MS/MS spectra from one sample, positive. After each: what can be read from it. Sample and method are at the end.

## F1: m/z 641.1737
1. 167.070 ... 15 C9H11O3+
2. 181.050 ... 100 C9H9O4+
3. 182.055 ... 13
4. 209.080 ... 23 C11H13O4+
5. 211.086 ... 3
6. 331.080 ... 5 C17H15O7+
Annotation: Ion formula probably C28H33O17+. RT 3.3 min.

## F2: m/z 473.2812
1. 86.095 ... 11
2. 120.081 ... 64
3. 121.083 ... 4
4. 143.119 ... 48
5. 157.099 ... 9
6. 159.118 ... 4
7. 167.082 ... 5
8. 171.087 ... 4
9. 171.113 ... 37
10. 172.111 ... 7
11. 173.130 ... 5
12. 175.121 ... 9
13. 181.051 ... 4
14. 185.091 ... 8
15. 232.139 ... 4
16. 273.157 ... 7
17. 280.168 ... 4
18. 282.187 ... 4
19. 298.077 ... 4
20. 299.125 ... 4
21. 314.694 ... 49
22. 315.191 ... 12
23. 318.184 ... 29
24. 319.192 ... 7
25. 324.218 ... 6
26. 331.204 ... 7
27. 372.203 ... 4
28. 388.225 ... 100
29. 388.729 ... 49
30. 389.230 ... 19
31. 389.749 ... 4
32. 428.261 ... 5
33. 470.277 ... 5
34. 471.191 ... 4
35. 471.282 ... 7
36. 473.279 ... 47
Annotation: Fragments with one fitting formula: 120.081 C8H10N+, 86.095 C5H12N+. Commonly read as 120.081 (phenylalanine immonium), though other structures fit. RT 3.1 min.

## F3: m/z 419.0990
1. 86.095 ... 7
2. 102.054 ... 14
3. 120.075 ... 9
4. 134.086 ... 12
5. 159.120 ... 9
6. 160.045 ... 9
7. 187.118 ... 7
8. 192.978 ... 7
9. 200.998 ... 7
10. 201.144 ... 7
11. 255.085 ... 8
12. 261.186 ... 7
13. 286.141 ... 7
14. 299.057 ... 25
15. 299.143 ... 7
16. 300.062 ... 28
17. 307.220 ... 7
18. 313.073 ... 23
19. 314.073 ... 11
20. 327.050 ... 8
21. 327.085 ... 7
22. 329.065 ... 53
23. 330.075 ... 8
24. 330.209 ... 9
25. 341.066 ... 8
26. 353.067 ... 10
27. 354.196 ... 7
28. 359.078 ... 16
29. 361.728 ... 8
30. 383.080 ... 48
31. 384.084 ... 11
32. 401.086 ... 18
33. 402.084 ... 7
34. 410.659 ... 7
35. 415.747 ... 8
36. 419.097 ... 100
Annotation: Losses from the precursor: H2O to 401.086, 2 H2O to 383.080, C2H4O2 to 359.078. Fragments with one fitting formula: 102.054 C4H8NO2+, 86.095 C5H12N+. RT 3.0 min.

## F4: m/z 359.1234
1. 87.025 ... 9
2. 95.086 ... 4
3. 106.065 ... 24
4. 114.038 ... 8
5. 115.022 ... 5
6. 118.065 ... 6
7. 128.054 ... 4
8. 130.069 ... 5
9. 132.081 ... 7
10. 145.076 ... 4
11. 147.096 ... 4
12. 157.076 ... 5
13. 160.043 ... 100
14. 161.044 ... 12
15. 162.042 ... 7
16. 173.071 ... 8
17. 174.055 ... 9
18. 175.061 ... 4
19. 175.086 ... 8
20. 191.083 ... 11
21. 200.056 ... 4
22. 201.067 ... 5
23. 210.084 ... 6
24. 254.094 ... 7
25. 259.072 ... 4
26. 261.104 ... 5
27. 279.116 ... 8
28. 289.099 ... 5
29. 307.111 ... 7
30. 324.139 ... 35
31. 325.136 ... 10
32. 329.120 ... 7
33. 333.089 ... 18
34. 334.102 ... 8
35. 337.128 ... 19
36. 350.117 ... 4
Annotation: Fragments with one fitting formula: 132.081 C9H10N+, 118.065 C8H8N+, 106.065 C7H8N+. RT 3.4 min.

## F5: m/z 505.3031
1. 85.039 ... 8 C3H5N2O+
2. 86.096 ... 8 C5H12N+
3. 132.084 ... 7
4. 136.076 ... 13 C8H10NO+
5. 147.123 ... 7 C5H15N4O+
6. 181.047 ... 12 C4H9N2O6+
7. 186.124 ... 9 C8H16N3O2+
8. 202.064 ... 8 C15H8N+
9. 205.063 ... 7
10. 219.109 ... 9 C7H15N4O4+
11. 222.115 ... 7
12. 229.156 ... 100 C11H21N2O3+
13. 230.141 ... 7
14. 235.115 ... 10
15. 249.162 ... 13
16. 254.077 ... 7 C10H12N3O5+
17. 271.060 ... 13
18. 279.124 ... 10 C15H19O5+
19. 298.794 ... 8
20. 314.095 ... 7
21. 316.089 ... 11
22. 331.106 ... 7
23. 346.166 ... 7 C19H24NO5+
24. 354.685 ... 7
25. 359.126 ... 7
26. 370.076 ... 9
27. 387.241 ... 8 C21H31N4O3+
28. 405.047 ... 8
29. 427.168 ... 9
30. 438.187 ... 8
31. 463.160 ... 8
32. 463.718 ... 8
33. 472.522 ... 9
34. 481.074 ... 8
35. 503.334 ... 14
36. 505.301 ... 16 C26H41N4O6+ (precursor)
Annotation: Ion C26H41N4O6+, likely [M+H]+ of C26H40N4O6; structure open. A better scan would help confirm this. RT 3.0 min.

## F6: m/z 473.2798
1. 86.097 ... 6 C5H12N+
2. 120.081 ... 57 C8H10N+
3. 130.089 ... 5
4. 143.100 ... 6
5. 143.120 ... 29
6. 149.097 ... 5 C10H13O+
7. 157.097 ... 6 C7H13N2O2+
8. 171.113 ... 38 C8H15N2O2+
9. 173.126 ... 5
10. 175.119 ... 6 C6H15N4O2+
11. 185.090 ... 9 C8H13N2O3+
12. 200.163 ... 5 C11H22NO2+
13. 201.121 ... 5
14. 215.140 ... 6 C10H19N2O3+
15. 225.088 ... 5
16. 229.153 ... 11 C11H21N2O3+
17. 232.163 ... 5 C10H22N3O3+
18. 241.098 ... 5
19. 245.130 ... 9
20. 259.070 ... 5 C13H11N2O4+
21. 298.174 ... 8 C14H24N3O4+
22. 314.174 ... 6
23. 314.695 ... 44
24. 315.190 ... 12
25. 315.705 ... 5
26. 318.179 ... 27
27. 331.211 ... 5
28. 375.174 ... 6
29. 388.227 ... 100 C18H34N3O4S+ loss of C4H7NO
30. 388.731 ... 35
31. 423.163 ... 6
32. 444.274 ... 5
33. 455.225 ... 5
34. 464.258 ... 5
35. 471.234 ... 6
36. 473.283 ... 36 C22H41N4O5S+ (precursor)
Annotation: Ion formula probably C22H41N4O5S+. This spectrum alone may not be enough to confirm it. RT 3.1 min.

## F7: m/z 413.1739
1. 77.008 ... 13
2. 86.091 ... 13
3. 114.057 ... 13
4. 126.061 ... 13
5. 139.050 ... 15 C6H7N2O2+
6. 145.029 ... 14 C9H5O2+
7. 157.136 ... 16
8. 160.044 ... 12 C6H10NO2S+
9. 163.040 ... 73 C9H7O3+
10. 169.097 ... 16 C8H13N2O2+
11. 181.054 ... 14 C6H13O4S+
12. 184.119 ... 12
13. 199.107 ... 14 C9H15N2O3+
14. 204.009 ... 15
15. 218.107 ... 15
16. 222.124 ... 14
17. 229.086 ... 13
18. 251.141 ... 100
19. 252.139 ... 19
20. 273.121 ... 12 C15H17N2O3+
21. 279.232 ... 12
22. 283.018 ... 14
23. 287.101 ... 13
24. 296.020 ... 12
25. 297.143 ... 12
26. 315.207 ... 14 C19H27N2O2+ loss of H2O4S
27. 341.134 ... 14 C19H21N2O2S+ loss of H8O4
28. 351.219 ... 18
29. 354.195 ... 12 C18H28NO6+ loss of CHNS
30. 375.101 ... 18
31. 393.196 ... 13
32. 399.702 ... 21
33. 402.744 ... 13
34. 410.743 ... 14
35. 411.186 ... 15
36. 413.169 ... 20 C19H29N2O6S+ (precursor)
Annotation: Ion C19H29N2O6S+, likely [M+H]+ of C19H28N2O6S; structure open. A better scan would help confirm this. RT 3.1 min.
Possible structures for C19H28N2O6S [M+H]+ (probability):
CC(C)(CO)C(O)C(=O)NCCC(=O)NCCSC(=O)Cc1ccc(O)cc1 (in silico) 15%
other 85%

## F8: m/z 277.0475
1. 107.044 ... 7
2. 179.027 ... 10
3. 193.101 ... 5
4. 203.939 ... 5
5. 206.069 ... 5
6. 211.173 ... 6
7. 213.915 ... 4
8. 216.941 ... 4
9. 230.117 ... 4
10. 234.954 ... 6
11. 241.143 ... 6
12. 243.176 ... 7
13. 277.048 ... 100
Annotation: Ion formula probably C15H10NaO4+. This ion alone may not settle the call. RT 3.6 min.

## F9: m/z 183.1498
1. 141.960 ... 4
2. 156.139 ... 100 C9H18NO+ loss of HCN
3. 157.146 ... 6
4. 159.969 ... 16
5. 183.149 ... 87 C10H19N2O+ (precursor)
Annotation: Ion C10H19N2O+, likely [M+H]+ of C10H18N2O; structure open. A better scan would help confirm this. RT 3.3 min.

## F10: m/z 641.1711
1. 125.060 ... 6 C7H9O2+
2. 136.076 ... 4
3. 153.051 ... 6
4. 156.078 ... 3
5. 167.069 ... 16 C9H11O3+
6. 177.055 ... 4 C10H9O3+
7. 181.050 ... 100 C9H9O4+
8. 182.055 ... 14
9. 183.051 ... 7
10. 201.116 ... 4
11. 209.081 ... 48 C11H13O4+
12. 210.089 ... 6
13. 221.098 ... 3
14. 229.124 ... 3
15. 289.056 ... 4
16. 294.192 ... 3
17. 301.104 ... 4
18. 323.104 ... 3
19. 323.148 ... 5 C17H23O6+
20. 331.079 ... 21
21. 332.093 ... 3
22. 364.228 ... 3
23. 369.232 ... 6
24. 397.122 ... 7
25. 416.165 ... 5
26. 443.116 ... 4
27. 471.202 ... 3
28. 503.446 ... 3
29. 531.849 ... 3
30. 537.183 ... 4
31. 595.197 ... 4
32. 623.160 ... 4
33. 626.286 ... 3
34. 638.099 ... 3
35. 638.322 ... 4
36. 639.187 ... 4
Annotation: Ion formula probably C28H33O17+. RT 3.3 min.

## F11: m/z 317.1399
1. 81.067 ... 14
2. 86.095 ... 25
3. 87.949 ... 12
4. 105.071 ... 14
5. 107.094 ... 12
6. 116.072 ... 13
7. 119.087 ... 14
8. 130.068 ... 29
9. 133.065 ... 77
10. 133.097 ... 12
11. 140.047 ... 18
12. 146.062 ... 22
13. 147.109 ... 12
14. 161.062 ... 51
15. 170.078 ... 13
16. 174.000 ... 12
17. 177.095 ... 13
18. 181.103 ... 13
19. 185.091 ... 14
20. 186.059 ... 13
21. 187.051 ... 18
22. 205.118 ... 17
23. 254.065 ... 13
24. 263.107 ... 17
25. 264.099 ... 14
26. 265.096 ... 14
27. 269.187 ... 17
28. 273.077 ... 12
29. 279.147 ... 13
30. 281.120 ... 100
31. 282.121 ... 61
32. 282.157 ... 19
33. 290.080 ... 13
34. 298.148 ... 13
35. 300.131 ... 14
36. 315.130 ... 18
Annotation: Losses from the precursor: 2 H2O to 281.120, 3 H2O to 263.107. Fragments with one fitting formula: 116.072 C5H10NO2+, 86.095 C5H12N+. Commonly read as 86.095 (leucine or isoleucine immonium), though other structures fit. RT 3.2 min.

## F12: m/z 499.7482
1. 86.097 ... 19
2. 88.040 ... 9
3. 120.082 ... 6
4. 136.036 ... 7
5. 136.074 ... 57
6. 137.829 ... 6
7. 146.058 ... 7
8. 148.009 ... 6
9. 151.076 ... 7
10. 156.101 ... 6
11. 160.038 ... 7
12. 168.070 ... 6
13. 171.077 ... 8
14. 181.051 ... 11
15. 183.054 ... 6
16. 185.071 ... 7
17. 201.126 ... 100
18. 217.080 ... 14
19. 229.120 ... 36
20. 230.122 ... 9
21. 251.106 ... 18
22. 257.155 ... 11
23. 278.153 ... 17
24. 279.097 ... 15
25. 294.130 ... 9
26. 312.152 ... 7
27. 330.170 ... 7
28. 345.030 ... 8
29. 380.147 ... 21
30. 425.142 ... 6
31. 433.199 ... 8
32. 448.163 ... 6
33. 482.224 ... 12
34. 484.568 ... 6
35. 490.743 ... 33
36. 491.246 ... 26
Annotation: Fragments with one fitting formula: 88.040 C3H6NO2+, 86.097 C5H12N+. Commonly read as 86.097 (leucine or isoleucine immonium), though other structures fit. RT 3.3 min.

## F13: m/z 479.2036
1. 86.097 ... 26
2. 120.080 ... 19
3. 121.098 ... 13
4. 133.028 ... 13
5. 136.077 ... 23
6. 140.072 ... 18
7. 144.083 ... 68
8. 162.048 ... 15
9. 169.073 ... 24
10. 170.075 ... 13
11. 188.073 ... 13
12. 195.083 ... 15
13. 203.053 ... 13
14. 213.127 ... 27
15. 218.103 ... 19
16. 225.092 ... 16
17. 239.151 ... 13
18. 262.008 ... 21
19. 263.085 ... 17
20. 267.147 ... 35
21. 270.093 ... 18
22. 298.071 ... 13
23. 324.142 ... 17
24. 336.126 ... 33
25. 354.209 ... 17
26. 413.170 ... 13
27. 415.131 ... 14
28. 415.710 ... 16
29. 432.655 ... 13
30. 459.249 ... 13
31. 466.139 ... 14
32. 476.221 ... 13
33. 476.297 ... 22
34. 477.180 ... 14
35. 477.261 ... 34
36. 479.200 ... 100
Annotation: Fragments with one fitting formula: 140.072 C7H10NO2+, 86.097 C5H12N+. Commonly read as 86.097 (leucine or isoleucine immonium), though other structures fit. RT 3.1 min.

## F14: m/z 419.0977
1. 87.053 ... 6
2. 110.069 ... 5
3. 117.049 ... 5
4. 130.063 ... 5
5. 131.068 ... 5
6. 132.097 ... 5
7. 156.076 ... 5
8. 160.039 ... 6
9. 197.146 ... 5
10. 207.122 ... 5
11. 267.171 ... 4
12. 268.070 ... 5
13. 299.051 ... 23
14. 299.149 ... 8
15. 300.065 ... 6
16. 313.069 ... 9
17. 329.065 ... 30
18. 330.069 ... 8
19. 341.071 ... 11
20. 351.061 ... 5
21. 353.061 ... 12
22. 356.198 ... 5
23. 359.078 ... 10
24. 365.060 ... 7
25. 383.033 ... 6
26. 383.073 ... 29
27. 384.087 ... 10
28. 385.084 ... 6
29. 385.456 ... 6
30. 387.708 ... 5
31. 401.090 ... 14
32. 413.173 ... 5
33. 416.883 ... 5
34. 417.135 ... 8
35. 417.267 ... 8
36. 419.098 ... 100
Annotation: Ion formula probably C20H19O10+. RT 3.0 min.

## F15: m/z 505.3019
1. 86.096 ... 5 C5H12N+
2. 136.075 ... 10 C8H10NO+
3. 183.150 ... 4
4. 229.154 ... 100 C11H21N2O3+
5. 230.160 ... 14
6. 277.157 ... 7
7. 374.212 ... 4
8. 392.202 ... 3
9. 502.259 ... 3
10. 505.309 ... 15
Annotation: Tentatively CCC(C)C(NC(=O)C1CCCN1C(=O)C(NC(=O)C(N)Cc1ccc(O)cc1)C(C)CC)C(=O)O or a related isomer (C26H40N4O6, [M+H]+). RT 3.0 min.
Possible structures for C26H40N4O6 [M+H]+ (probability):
CCC(C)C(NC(=O)C1CCCN1C(=O)C(NC(=O)C(N)Cc1ccc(O)cc1)C(C)CC)C(=O)O 38%
CCC(C)C(NC(=O)C1CCCN1C(=O)C(CC(C)C)NC(=O)C(N)Cc1ccc(O)cc1)C(=O)O (in silico) 3%
CCC(C)C(NC(=O)C(N)Cc1ccc(O)cc1)C(=O)N1CCCC1C(=O)NC(CC(C)C)C(=O)O (in silico) 3%
other 56%

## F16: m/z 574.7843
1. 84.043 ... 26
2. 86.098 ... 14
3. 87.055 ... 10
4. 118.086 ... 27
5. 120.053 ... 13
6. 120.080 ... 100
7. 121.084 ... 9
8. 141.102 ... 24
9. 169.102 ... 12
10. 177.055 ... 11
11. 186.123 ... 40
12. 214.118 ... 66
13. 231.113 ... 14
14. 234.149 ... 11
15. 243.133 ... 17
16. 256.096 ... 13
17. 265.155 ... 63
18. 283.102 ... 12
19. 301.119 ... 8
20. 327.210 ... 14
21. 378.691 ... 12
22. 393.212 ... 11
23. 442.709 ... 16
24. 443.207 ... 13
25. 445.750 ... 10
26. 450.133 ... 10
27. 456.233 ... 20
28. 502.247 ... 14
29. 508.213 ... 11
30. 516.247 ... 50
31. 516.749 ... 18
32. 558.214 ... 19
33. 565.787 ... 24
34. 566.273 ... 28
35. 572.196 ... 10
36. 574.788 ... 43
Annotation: Fragments with one fitting formula: 118.086 C5H12NO2+, 87.055 C3H7N2O+, 86.098 C5H12N+. RT 3.1 min.

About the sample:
Organism: Mus musculus
Instrument: maXis
Study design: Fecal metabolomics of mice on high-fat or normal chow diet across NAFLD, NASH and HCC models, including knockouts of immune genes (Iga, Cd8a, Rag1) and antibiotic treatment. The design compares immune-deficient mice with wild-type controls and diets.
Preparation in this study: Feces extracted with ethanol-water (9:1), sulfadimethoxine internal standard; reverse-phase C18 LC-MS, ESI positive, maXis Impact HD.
Treatment: normal chow diet
Method: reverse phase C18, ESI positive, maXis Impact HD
Strain: C57Bl/6
Extract: ethanol-water (9:1)
Antibiotics: none
Health: NASH, HCC
Time: 6 months
Material: feces
Title: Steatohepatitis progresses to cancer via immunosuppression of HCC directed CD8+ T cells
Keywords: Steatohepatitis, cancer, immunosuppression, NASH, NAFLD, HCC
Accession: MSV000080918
